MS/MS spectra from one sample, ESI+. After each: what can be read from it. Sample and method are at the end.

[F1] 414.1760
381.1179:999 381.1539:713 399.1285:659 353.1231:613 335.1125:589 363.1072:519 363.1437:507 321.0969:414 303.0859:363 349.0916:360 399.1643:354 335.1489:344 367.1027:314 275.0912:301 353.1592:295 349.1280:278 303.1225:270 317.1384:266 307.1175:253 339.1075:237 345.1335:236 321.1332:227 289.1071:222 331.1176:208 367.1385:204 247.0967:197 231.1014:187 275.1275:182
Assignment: Tentative composition C19H28NO9+. This ion alone may not settle the call. Eluted at 4.3 min.
Annotated peaks: 231.1014 C14H15O3+; 247.0967 C14H15O4+; 275.1275 C16H19O4+; 289.1071 C16H17O5+; 303.0859 C16H15O6+; 303.1225 C17H19O5+; 307.1175 C16H19O6+; 317.1384 C18H21O5+ (CH7NO4 lost); 321.0969 C16H17O7+ (C3H11NO2 lost); 321.1332 C17H21O6+ (C2H7NO3 lost); 331.1176 C18H19O6+ (CH9NO3 lost); 335.1125 C17H19O7+ (C2H9NO2 lost); 335.1489 C18H23O6+ (CH5NO3 lost); 339.1075 C16H19O8+ (C3H9NO lost); 349.1280 C18H21O7+ (CH7NO2 lost); 353.1231 C17H21O8+ (C2H7NO lost); 353.1592 C18H25O7+ (CH3NO2 lost); 367.1385 C18H23O8+ (CH5NO lost)

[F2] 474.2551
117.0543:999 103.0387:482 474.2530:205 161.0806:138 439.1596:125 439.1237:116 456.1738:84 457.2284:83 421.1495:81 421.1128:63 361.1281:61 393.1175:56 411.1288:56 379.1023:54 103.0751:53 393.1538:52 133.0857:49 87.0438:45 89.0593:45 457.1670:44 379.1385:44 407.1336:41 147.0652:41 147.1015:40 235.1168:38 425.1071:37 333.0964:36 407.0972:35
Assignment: [M+NH4]+ of C19H36O12; best candidate, uncertain: COC(=O)COCCOCCOCCOCCOCCOCCOCCOCC(=O)O. Class: Carboxylic acids and derivatives. Eluted at 4.4 min.
Annotated peaks: 87.0438 C4H7O2+; 89.0593 C4H9O2+; 103.0387 C4H7O3+; 103.0751 C5H11O2+; 117.0543 C5H9O3+; 133.0857 C6H13O3+; 147.0652 C6H11O4+; 161.0806 C7H13O4+; 457.2284 C19H37O12+ (NH3 lost); 474.2530 precursor
Ranked candidates for C19H36O12 [M+NH4]+: COC(=O)COCCOCCOCCOCCOCCOCCOCCOCC(=O)O (53%); none of these (47%)

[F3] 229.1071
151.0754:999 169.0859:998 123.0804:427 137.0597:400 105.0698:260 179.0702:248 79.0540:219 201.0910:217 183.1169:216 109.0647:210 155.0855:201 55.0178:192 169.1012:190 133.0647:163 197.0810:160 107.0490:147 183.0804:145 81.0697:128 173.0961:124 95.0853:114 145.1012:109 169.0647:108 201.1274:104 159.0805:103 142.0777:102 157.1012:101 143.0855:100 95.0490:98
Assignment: Ion C11H17O5+, likely [M+H]+ of C11H16O5; structure open. Eluted at 4.4 min.
Annotated peaks: 55.0178 C3H3O+; 79.0540 C6H7+; 81.0697 C6H9+; 95.0490 C6H7O+; 95.0853 C7H11+; 105.0698 C8H9+; 107.0490 C7H7O+; 109.0647 C7H9O+; 123.0804 C8H11O+; 133.0647 C9H9O+ (C2H8O4 lost); 137.0597 C8H9O2+ (C3H8O3 lost); 151.0754 C9H11O2+ (C2H6O3 lost); 169.0859 C9H13O3+ (C2H4O2 lost); 179.0702 C10H11O3+ (CH6O2 lost); 197.0810 C10H13O4+ (CH4O lost)

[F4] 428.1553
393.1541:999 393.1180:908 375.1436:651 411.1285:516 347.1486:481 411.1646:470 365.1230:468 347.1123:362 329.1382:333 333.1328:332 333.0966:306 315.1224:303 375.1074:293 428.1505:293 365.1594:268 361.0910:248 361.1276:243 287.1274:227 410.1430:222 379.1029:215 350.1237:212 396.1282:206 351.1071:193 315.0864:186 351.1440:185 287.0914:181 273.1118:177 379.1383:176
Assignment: Composition C19H26NO10+; not identified further. Eluted at 4.4 min.
Annotated peaks: 273.1118 C16H17O4+; 287.0914 C16H15O5+; 287.1274 C17H19O4+; 315.0864 C17H15O6+; 315.1224 C18H19O5+; 333.0966 C17H17O7+ (C2H9NO3 lost); 333.1328 C18H21O6+ (CH5NO4 lost); 347.1123 C18H19O7+ (CH7NO3 lost); 350.1237 C17H20NO7+ (C2H6O3 lost); 351.1071 C17H19O8+ (C2H7NO2 lost); 351.1440 C18H23O7+ (CH3NO3 lost); 361.0910 C18H17O8+ (CH9NO2 lost); 365.1230 C18H21O8+ (CH5NO2 lost); 375.1074 C19H19O8+ (2 H2O + NH3 lost); 393.1180 C19H21O9+ (H2O + NH3 lost); 396.1282 C18H22NO9+ (CH4O lost); 410.1430 C19H24NO9+ (H2O lost); 411.1285 C19H23O10+ (NH3 lost); 428.1505 precursor

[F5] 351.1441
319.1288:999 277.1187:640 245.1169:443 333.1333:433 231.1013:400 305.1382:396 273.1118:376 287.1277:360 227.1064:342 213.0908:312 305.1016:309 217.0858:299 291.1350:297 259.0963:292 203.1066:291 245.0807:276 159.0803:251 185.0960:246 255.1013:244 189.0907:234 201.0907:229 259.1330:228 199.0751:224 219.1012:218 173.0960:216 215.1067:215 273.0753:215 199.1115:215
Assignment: Ion C18H23O7+, likely [M+H]+ of C18H22O7; structure open. Eluted at 4.4 min.
Annotated peaks: 159.0803 C11H11O+; 173.0960 C12H13O+; 185.0960 C13H13O+; 189.0907 C12H13O2+; 199.0751 C13H11O2+; 199.1115 C14H15O+; 201.0907 C13H13O2+; 203.1066 C13H15O2+; 213.0908 C14H13O2+; 215.1067 C14H15O2+; 217.0858 C13H13O3+; 219.1012 C13H15O3+; 227.1064 C15H15O2+; 231.1013 C14H15O3+; 245.0807 C14H13O4+; 245.1169 C15H17O3+; 255.1013 C16H15O3+ (C2H8O4 lost); 259.0963 C15H15O4+ (C3H8O3 lost); 259.1330 C16H19O3+ (C2H4O4 lost); 273.0753 C15H13O5+ (C3H10O2 lost); 273.1118 C16H17O4+ (C2H6O3 lost); 287.1277 C17H19O4+ (CH2O2 + H2O lost); 305.1016 C16H17O6+ (C2H6O lost); 305.1382 C17H21O5+ (CH2O2 lost); 333.1333 C18H21O6+ (H2O lost)

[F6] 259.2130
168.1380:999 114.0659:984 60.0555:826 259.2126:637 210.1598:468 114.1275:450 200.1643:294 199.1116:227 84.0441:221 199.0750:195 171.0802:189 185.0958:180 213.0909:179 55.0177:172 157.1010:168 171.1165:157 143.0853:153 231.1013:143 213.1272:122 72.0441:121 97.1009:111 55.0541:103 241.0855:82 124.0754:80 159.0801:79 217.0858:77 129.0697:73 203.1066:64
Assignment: Ion C12H27N4O2+, likely [M+H]+ of C12H26N4O2; structure open. Class: Carboxylic acids and derivatives. Eluted at 4.5 min.
Annotated peaks: 55.0177 C3H3O+; 55.0541 C4H7+; 72.0441 C3H6NO+; 84.0441 C4H6NO+; 97.1009 C7H13+; 114.0659 C4H8N3O+; 114.1275 C7H16N+; 124.0754 C7H10NO+; 129.0697 C10H9+; 168.1380 C10H18NO+ (C2H9N3O lost); 200.1643 C11H22NO2+ (CH5N3 lost); 210.1598 C11H20N3O+ (CH7NO lost); 259.2126 precursor

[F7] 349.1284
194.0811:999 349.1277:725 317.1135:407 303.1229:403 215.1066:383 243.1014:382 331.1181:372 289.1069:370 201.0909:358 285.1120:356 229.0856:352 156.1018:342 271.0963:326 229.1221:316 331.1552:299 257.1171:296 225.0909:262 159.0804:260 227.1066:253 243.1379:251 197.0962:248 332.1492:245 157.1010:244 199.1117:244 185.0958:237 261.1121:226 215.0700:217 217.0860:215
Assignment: Ion C18H21O7+, likely [M+H]+ of C18H20O7; structure open. Eluted at 4.5 min.
Annotated peaks: 157.1010 C12H13+; 159.0804 C11H11O+; 185.0958 C13H13O+; 197.0962 C14H13O+; 199.1117 C14H15O+; 201.0909 C13H13O2+; 215.0700 C13H11O3+; 215.1066 C14H15O2+; 217.0860 C13H13O3+; 225.0909 C15H13O2+; 227.1066 C15H15O2+; 229.0856 C14H13O3+; 229.1221 C15H17O2+; 243.1014 C15H15O3+; 243.1379 C16H19O2+; 257.1171 C16H17O3+ (C2H4O4 lost); 261.1121 C15H17O4+ (C3H4O3 lost); 271.0963 C16H15O4+ (C2H6O3 lost); 285.1120 C17H17O4+ (CH2O2 + H2O lost); 289.1069 C16H17O5+ (C2H4O2 lost); 303.1229 C17H19O5+ (CH2O2 lost); 331.1181 C18H19O6+ (H2O lost); 349.1277 precursor

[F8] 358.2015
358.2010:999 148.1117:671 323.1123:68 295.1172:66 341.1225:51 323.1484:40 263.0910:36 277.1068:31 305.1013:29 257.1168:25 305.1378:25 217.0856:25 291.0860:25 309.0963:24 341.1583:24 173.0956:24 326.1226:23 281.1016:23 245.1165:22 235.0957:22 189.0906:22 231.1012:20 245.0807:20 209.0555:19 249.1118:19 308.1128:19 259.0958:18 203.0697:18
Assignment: By mass alone: 148.1117 C10H14N+. Tentative formulas, best first: C21H28NO4+ 0.29. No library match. Eluted at 4.5 min.

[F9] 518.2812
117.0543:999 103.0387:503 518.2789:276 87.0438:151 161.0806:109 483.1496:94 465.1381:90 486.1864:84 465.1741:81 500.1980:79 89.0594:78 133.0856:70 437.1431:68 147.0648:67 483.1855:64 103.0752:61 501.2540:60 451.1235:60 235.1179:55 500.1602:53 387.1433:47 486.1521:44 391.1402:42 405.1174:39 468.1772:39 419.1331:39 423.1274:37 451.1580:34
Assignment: [M+NH4]+ of C21H40O13; a weak lead is COC(=O)COCCOCCOCCOCCOCCOCCOCCOCCOCC(=O)O or something close to it. Eluted at 4.6 min.
Annotated peaks: 87.0438 C4H7O2+; 89.0594 C4H9O2+; 103.0387 C4H7O3+; 103.0752 C5H11O2+; 117.0543 C5H9O3+; 133.0856 C6H13O3+; 147.0648 C6H11O4+; 161.0806 C7H13O4+; 235.1179 C10H19O6+; 501.2540 C21H41O13+ (NH3 lost); 518.2789 precursor
Ranked candidates for C21H40O13 [M+NH4]+: COC(=O)COCCOCCOCCOCCOCCOCCOCCOCCOCC(=O)O (35%); none of these (65%)

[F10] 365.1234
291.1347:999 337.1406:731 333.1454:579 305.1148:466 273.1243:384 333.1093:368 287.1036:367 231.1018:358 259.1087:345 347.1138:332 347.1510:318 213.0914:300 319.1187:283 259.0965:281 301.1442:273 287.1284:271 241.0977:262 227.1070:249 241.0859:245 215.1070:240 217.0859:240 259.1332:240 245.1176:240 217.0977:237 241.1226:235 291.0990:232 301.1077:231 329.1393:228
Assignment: Tentative composition C18H21O8+. Eluted at 4.6 min.

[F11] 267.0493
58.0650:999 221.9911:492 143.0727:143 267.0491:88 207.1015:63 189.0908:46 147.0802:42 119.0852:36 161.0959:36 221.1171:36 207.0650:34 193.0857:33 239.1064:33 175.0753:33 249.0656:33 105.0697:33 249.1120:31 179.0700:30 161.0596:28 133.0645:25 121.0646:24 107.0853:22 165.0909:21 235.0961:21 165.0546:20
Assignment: [M+H]+ of C12H15BrN2; a weak lead is 5-Bromo-DMT, CN(C)CCc1c[nH]c2ccc(Br)cc12 or something close to it. Eluted at 4.6 min.
Annotated peaks: 58.0650 C3H8N+; 143.0727 C10H9N+•; 221.9911 C10H9BrN+ (C2H7N lost); 267.0491 precursor
Ranked candidates for C12H15BrN2 [M+H]+: 5-Bromo-DMT, CN(C)CCc1c[nH]c2ccc(Br)cc12 (35%); 2-(6-bromo-1H-indol-3-yl)-N,N-dimethylethanamine, CN(C)CCc1c[nH]c2cc(Br)ccc12 (5%); none of these (60%)

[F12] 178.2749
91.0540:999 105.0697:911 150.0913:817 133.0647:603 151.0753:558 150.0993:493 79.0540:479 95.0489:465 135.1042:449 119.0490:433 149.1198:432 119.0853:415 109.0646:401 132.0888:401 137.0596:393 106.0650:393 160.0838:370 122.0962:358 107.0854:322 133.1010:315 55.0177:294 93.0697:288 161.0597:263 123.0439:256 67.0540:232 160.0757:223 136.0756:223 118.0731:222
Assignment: Formula: undetermined. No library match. Eluted at 4.6 min.

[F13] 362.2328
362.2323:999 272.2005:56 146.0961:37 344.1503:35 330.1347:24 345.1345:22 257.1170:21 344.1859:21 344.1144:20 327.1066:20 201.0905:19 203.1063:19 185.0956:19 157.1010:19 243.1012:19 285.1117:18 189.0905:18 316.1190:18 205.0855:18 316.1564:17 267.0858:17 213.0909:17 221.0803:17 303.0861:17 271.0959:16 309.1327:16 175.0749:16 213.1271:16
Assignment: Ion C21H32NO4+, likely [M+H]+ of C21H31NO4; structure open. Eluted at 4.6 min.

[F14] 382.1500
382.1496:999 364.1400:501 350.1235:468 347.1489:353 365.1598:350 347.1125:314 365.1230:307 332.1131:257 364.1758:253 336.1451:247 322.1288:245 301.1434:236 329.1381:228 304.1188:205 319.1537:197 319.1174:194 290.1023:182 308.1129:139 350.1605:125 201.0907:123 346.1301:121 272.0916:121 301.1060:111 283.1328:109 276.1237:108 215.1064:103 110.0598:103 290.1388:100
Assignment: Composition C18H24NO8+; not identified further. Eluted at 4.6 min.
Annotated peaks: 110.0598 C6H8NO+; 201.0907 C13H13O2+; 215.1064 C14H15O2+; 272.0916 C15H14NO4+; 290.1023 C15H16NO5+ (C3H8O3 lost); 290.1388 C16H20NO4+ (C2H4O4 lost); 301.1060 C17H17O5+ (CH7NO3 lost); 308.1129 C15H18NO6+ (C3H6O2 lost); 319.1174 C17H19O6+ (CH5NO2 lost); 322.1288 C16H20NO6+ (C2H4O2 lost); 332.1131 C17H18NO6+ (CH6O2 lost); 347.1125 C18H19O7+ (H2O + NH3 lost); 350.1235 C17H20NO7+ (CH4O lost); 365.1230 C18H21O8+ (NH3 lost); 382.1496 precursor

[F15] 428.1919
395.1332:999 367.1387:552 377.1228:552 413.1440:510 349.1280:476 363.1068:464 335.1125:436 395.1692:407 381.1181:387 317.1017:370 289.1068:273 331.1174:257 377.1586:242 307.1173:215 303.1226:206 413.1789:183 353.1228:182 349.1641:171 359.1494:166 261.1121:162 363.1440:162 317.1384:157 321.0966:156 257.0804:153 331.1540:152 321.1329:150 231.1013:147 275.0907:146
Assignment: Ion C20H30NO9+, likely [M+NH4]+ of C20H26O9; structure open. Eluted at 4.6 min.

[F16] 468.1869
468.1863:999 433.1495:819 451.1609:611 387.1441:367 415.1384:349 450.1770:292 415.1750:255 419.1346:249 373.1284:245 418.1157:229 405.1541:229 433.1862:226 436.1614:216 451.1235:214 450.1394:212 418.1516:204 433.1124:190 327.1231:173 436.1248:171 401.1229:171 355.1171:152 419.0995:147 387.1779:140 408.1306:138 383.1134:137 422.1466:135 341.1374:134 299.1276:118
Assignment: Composition C22H30NO10+; not identified further. Eluted at 4.6 min.

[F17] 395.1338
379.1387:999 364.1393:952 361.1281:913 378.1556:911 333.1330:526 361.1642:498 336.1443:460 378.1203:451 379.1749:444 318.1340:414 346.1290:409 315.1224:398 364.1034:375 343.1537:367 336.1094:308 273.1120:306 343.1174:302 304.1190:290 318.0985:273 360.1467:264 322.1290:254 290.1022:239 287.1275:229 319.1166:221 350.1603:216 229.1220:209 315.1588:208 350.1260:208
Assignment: Composition C19H23O9+; not identified further. A better scan would help confirm this. Eluted at 4.6 min.

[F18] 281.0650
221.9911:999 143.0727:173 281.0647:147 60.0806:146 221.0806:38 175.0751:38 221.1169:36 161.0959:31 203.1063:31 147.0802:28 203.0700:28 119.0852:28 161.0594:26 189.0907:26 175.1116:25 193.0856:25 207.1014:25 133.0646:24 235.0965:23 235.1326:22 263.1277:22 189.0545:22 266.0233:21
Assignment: Ion C13H18BrN2+, likely [M]+ of C13H18BrN2; structure open. Eluted at 4.7 min.
Annotated peaks: 60.0806 C3H10N+; 143.0727 C10H9N+•; 221.9911 C10H9BrN+ (C3H9N lost); 281.0647 precursor
Ranked candidates for C13H18BrN2 [M]+: 2-(5-bromo-1H-indol-3-yl)ethyl-trimethylazanium, C[N+](C)(C)CCc1c[nH]c2ccc(Br)cc12 (16%); C[N+](C)(C)CCc1c[nH]c2cc(Br)ccc12 (in silico) (5%); none of these (79%)

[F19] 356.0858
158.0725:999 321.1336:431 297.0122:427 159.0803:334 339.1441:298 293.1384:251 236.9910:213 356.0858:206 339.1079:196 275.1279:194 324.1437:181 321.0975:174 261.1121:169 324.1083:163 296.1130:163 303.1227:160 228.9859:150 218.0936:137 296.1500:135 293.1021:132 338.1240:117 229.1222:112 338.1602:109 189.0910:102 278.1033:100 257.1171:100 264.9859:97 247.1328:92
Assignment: Reads as calcium adduct ion (CaC10H22NO10+). Eluted at 4.7 min.

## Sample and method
Mass spectrometer: Orbitrap Fusion Lumos
Material: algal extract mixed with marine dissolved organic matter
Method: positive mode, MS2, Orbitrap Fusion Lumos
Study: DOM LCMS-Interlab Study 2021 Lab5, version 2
